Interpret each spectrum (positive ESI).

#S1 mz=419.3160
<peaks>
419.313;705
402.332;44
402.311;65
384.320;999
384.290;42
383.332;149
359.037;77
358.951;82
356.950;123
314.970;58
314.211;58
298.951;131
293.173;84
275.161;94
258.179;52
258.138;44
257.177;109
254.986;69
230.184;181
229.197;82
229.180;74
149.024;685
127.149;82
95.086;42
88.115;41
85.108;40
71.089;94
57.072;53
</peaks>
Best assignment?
Ion C26H43O4+, likely [M+H]+ of C26H42O4; structure open. RT 8.0 min.

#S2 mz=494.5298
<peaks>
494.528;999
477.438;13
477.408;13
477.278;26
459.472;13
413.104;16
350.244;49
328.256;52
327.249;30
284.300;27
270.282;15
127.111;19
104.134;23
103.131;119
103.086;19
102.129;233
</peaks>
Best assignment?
Small ions: 103.086 C4H11N2O+, 102.129 C6H16N+. No confident formula. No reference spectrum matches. RT 8.1 min.

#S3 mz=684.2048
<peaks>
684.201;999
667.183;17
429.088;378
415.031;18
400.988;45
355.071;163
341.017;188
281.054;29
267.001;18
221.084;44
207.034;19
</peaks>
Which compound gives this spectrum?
Likely siloxane background ion. Confidence 0.95. RT 8.2 min.

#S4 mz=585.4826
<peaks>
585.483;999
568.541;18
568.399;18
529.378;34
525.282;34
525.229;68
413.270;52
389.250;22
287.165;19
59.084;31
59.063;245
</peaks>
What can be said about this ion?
The ion is C33H65N2O6+. This ion alone may not settle the call. RT 8.2 min.

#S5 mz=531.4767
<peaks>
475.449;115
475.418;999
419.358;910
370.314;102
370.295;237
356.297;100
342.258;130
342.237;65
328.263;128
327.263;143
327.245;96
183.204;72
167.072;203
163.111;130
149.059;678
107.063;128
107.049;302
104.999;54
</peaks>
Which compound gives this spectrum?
The ion is C35H63O3+. This scan alone may not settle the call. RT 8.2 min.

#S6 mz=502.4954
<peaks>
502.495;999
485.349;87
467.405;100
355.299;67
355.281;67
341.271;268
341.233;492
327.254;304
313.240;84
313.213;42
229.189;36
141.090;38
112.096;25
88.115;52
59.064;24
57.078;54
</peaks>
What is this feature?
Best ion formula, uncertain: C32H65NNaO+. This ion alone may not settle the call. RT 7.9 min.

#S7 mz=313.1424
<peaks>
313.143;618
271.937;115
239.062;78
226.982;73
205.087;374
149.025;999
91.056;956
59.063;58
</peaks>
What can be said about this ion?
The ion is C19H21O4+. This scan alone may not settle the call. RT 8.0 min.

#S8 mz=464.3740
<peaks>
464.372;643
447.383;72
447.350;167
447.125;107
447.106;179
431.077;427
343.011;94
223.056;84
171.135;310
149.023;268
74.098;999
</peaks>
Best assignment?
Best ion formula, uncertain: C28H50NO4+. This scan alone may not settle the call. RT 8.1 min.

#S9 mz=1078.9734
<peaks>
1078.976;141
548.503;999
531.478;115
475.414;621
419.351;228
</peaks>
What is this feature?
Best ion formula, uncertain: C70H128NO6+. This ion alone may not settle the call. Some main peaks are unassigned, so the spectrum may be mixed. RT 8.2 min.

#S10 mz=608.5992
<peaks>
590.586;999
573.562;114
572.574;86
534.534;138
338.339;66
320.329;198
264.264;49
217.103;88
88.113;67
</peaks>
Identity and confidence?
Best ion formula, uncertain: C39H78NO3+. This scan alone may not settle the call. Confidence 0.59. RT 8.2 min.
Annotated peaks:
- 590.586 C39H76NO2+ (H2O lost)
- 573.562 C39H73O2+ (H2O + NH3 lost)
- 572.574 C39H74NO+ (2 H2O lost)

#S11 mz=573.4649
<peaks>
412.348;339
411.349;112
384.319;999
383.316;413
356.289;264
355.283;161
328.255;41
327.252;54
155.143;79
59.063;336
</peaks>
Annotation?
Best ion formula, uncertain: C35H66KO3+. This ion alone may not settle the call. RT 8.1 min.

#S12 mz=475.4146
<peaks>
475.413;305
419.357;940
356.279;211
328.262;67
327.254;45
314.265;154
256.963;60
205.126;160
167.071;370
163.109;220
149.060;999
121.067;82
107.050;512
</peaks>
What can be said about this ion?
Best ion formula, uncertain: C31H55O3+. This scan alone may not settle the call. Confidence 0.79. RT 8.2 min.
Chance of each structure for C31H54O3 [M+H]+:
- 0.07 octadecyl 3-(3-tert-butyl-4-hydroxyphenyl)propanoate, CCCCCCCCCCCCCCCCCCOC(=O)CCc1ccc(O)c(C(C)(C)C)c1
- 0.07 octadecyl 3-(2-tert-butyl-4-hydroxyphenyl)propanoate, CCCCCCCCCCCCCCCCCCOC(=O)CCc1ccc(O)cc1C(C)(C)C
- 0.04 CCCCC(C)CC(C)(C)c1cc(CCC(=O)OCC(C)(C)CCCC)cc(C(C)(C)C)c1O
- 0.04 CC(C)CCCCCCCCCCCOC(=O)CCc1cc(C(C)(C)C)c(O)c(C(C)(C)C)c1
- 0.03 tetradecyl 3-(3,5-ditert-butyl-4-hydroxyphenyl)propanoate, CCCCCCCCCCCCCCOC(=O)CCc1cc(C(C)(C)C)c(O)c(C(C)(C)C)c1
- 0.75 none of these
Annotated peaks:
- 475.413 C31H55O3+ precursor
- 167.071 C9H11O3+
- 149.060 C9H9O2+
- 107.050 C7H7O+

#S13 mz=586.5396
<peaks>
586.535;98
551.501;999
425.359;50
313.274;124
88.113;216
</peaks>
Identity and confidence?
Best ion formula, uncertain: C35H72NO5+. RT 8.0 min.
Annotated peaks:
- 586.535 C35H72NO5+ precursor
- 551.501 C35H67O4+ (H2O + NH3 lost)
- 313.274 C19H37O3+

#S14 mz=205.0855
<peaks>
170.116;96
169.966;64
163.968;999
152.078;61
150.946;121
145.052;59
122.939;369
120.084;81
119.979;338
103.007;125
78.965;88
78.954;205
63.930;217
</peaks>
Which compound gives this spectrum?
Likely inorganic or metal-containing ion. Confidence 0.80. RT 8.0 min.

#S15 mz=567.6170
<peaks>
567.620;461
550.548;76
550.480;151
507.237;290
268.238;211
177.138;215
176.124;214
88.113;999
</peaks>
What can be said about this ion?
Small ions: 88.113 C5H14N+. Ranked ion formulas (unconfirmed): C37H79N2O+, score 0.13. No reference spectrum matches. RT 7.9 min.

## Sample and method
Sample origin: Homo sapiens
Material: vitreous body
Method: positive mode
Clinical group: retinal detachment
Project: Metabolomics Workbench ST000699 - GNPS - Human vitreous amino acid & lipid analysis
